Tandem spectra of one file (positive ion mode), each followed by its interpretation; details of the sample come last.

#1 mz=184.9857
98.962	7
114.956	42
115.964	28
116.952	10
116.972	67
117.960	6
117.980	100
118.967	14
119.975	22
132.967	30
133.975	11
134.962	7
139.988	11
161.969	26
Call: Likely inorganic or metal-containing ion. (p = 0.80). RT = 654 s

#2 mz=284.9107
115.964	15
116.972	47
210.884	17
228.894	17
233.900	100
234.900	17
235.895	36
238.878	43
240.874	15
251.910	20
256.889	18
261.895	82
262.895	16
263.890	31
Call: Likely inorganic or metal-containing ion. (p = 0.80). RT = 655 s

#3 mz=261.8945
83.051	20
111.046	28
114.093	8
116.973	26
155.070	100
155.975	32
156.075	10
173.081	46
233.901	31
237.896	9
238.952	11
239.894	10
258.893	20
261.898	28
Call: Likely inorganic or metal-containing ion. (p = 0.80). RT = 656 s

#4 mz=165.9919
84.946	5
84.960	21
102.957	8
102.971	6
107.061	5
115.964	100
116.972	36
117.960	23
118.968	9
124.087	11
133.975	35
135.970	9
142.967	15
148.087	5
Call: Likely inorganic or metal-containing ion. (p = 0.80). RT = 656 s

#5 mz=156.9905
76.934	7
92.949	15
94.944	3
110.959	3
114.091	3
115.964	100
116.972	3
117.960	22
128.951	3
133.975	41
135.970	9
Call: Likely inorganic or metal-containing ion. (p = 0.80). RT = 656 s

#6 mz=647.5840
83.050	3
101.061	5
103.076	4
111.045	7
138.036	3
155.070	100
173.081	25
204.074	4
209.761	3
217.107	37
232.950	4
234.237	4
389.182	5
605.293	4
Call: Ranked ion formulas (unconfirmed): C38H79O7+ (score 0.63, explains 66%). Top candidate: [M+H]+ of C38H78O7. Under C38H79O7+: assigned ions: 217.107 C10H17O5+, 173.081 C8H13O4+, 111.045 C6H7O2+, 101.061 C5H9O2+. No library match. RT = 656 s

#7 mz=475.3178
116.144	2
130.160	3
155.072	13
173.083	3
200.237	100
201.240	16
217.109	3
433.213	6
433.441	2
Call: Ranked ion formulas (unconfirmed): C27H43N2O5+ (score 0.12, explains 57%). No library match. RT = 657 s

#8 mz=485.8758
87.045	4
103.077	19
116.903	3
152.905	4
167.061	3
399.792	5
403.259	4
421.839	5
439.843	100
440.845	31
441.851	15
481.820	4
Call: Likely inorganic or metal-containing ion. (p = 0.80). RT = 657 s

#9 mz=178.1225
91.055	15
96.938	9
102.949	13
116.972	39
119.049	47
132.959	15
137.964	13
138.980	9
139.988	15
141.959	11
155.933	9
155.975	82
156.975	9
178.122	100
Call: Best ion formula, uncertain: C11H16NO+. Much of the strong signal is not assigned to this ion. RT = 658 s

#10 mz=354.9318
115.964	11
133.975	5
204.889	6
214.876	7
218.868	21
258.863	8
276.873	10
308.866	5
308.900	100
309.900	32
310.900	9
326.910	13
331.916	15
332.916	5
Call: Likely inorganic or metal-containing ion. (p = 0.80). RT = 658 s

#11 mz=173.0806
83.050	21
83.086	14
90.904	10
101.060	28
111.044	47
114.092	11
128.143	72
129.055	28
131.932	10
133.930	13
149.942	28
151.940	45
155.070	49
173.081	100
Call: Ion formula C8H13O4+; adduct and structure open. This scan alone may not settle the call. RT = 658 s

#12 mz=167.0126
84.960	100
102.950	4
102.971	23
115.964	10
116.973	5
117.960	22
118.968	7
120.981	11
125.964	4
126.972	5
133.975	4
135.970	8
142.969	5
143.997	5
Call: Likely inorganic or metal-containing ion. (p = 0.80). RT = 659 s

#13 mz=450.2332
83.050	5	C5H7O+
111.044	13	C6H7O2+
127.075	3
129.055	3
155.070	100
156.074	9
173.081	23	C8H13O4+
217.107	18	C10H17O5+
261.133	3
389.180	11	C18H29O9+
390.183	2
433.206	77	C20H33O10+
434.210	22
435.212	3
Call: [M+NH4]+ of C20H32O10, probably 1,4,7,14,17,20-hexaoxacyclohexacosane-8,13,21,26-tetrone, O=C1CCCCC(=O)OCCOCCOC(=O)CCCCC(=O)OCCOCCO1. (p = 0.74). RT = 659 s.
Chance of each structure for C20H32O10 [M+NH4]+: 1,4,7,14,17,20-hexaoxacyclohexacosane-8,13,21,26-tetrone, O=C1CCCCC(=O)OCCOCCOC(=O)CCCCC(=O)OCCOCCO1 (0.74) | none of these (0.26)

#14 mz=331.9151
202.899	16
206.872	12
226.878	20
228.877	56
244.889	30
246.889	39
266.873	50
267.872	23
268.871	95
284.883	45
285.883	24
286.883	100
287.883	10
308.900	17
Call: Likely inorganic or metal-containing ion. (p = 0.80). RT = 660 s

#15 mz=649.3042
83.050	7	C5H7O+
111.045	8	C6H7O2+
155.070	100
156.075	4
173.081	29	C8H13O4+
199.098	4	C10H15O4+
210.101	3
217.107	26	C10H17O5+
339.225	3
512.749	4
542.807	4
551.796	4
601.295	4
605.292	4
Call: Best ion formula, uncertain: C30H49O15+. (p = 0.66). RT = 660 s.
Chance of each structure for C30H48O15 [M+H]+: O=C1CCCCC(=O)OCCOCCOC(=O)CCCCC(=O)OCCOCCOC(=O)CCCCC(=O)OCCOCCO1 (in silico) (0.22) | none of these (0.78)

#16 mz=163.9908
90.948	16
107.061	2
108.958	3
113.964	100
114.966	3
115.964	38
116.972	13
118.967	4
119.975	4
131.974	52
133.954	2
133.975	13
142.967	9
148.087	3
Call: Likely inorganic or metal-containing ion. (p = 0.80). RT = 660 s

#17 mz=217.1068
83.050	15	C5H7O+
89.060	7	C4H9O2+
101.060	10	C5H9O2+
111.044	60	C6H7O2+
113.965	11
129.055	19	C6H9O3+
131.976	6
155.070	100
155.977	6
156.073	9
172.133	9
173.081	63	C8H13O4+
199.096	8	C10H15O4+
217.106	69	precursor
Call: Tentatively Lactone G (AA-DEG), O=C1CCCCC(=O)OCCOCCO1 (C10H16O5, [M+H]+). (p = 0.62). RT = 661 s.
Chance of each structure for C10H16O5 [M+H]+: Lactone G (AA-DEG), O=C1CCCCC(=O)OCCOCCO1 (0.62) | none of these (0.38)

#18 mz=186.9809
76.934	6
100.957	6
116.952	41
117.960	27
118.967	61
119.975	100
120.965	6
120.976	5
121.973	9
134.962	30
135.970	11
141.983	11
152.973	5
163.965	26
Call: Likely inorganic or metal-containing ion. (p = 0.80). RT = 662 s

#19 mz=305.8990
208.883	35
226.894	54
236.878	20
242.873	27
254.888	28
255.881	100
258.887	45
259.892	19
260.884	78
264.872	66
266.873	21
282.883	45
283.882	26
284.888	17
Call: Likely inorganic or metal-containing ion. (p = 0.80). RT = 662 s

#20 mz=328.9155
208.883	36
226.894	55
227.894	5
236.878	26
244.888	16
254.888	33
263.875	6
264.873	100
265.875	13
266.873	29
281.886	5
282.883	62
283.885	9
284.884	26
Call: Likely inorganic or metal-containing ion. (p = 0.80). RT = 662 s

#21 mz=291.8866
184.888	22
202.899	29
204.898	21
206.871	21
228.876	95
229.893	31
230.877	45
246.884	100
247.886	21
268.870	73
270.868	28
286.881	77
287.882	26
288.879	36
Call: Likely inorganic or metal-containing ion. (p = 0.80). RT = 662 s

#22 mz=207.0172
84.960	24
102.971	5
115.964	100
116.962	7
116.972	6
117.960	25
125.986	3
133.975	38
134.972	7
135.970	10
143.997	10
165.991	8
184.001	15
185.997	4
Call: Likely inorganic or metal-containing ion. (p = 0.80). RT = 663 s

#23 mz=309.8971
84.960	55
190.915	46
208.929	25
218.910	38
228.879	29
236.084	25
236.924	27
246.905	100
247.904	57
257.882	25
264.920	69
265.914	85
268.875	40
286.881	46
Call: Likely inorganic or metal-containing ion. (p = 0.80). RT = 663 s

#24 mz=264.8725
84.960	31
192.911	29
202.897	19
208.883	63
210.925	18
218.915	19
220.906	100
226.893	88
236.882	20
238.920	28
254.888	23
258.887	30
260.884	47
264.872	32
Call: Likely inorganic or metal-containing ion. (p = 0.80). RT = 663 s

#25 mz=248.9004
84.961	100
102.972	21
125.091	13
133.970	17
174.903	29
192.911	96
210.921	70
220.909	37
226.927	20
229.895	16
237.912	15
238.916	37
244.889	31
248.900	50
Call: Likely inorganic or metal-containing ion. (p = 0.80). RT = 664 s

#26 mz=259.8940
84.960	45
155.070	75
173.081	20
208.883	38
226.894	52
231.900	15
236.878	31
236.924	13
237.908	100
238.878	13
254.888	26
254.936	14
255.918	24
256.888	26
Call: Likely inorganic or metal-containing ion. (p = 0.80). RT = 664 s

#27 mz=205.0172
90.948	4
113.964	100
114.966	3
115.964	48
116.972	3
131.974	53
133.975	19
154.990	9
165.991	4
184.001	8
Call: Likely inorganic or metal-containing ion. (p = 0.80). RT = 665 s

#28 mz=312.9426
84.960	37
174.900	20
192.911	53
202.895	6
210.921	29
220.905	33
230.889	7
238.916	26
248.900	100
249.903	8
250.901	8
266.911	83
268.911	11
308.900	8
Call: Likely inorganic or metal-containing ion. (p = 0.80). RT = 665 s

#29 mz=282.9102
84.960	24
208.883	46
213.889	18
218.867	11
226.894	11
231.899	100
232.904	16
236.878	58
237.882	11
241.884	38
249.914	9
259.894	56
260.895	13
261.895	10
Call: Likely inorganic or metal-containing ion. (p = 0.80). RT = 666 s

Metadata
Species: Homo sapiens
MS platform: Q Exactive
Study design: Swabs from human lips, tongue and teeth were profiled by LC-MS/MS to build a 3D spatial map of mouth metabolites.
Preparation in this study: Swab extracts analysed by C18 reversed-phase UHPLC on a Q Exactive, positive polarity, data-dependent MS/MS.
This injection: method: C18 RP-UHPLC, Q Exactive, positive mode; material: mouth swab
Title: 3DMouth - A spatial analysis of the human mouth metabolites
